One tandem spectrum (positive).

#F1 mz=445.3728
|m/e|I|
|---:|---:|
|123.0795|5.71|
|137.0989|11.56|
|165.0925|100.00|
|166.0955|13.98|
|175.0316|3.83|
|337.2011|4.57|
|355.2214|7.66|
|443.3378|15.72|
Ion formula probably C29H49O3+. This scan alone may not settle the call. Retention 444 s.

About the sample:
Organism: Homo sapiens
Mass spectrometer: maXis
Preparation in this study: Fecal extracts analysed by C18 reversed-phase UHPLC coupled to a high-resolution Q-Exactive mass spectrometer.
Clinical group: ulcerative colitis
Material: feces
Data set: IBD Severity Part 2 Human Samples
Repository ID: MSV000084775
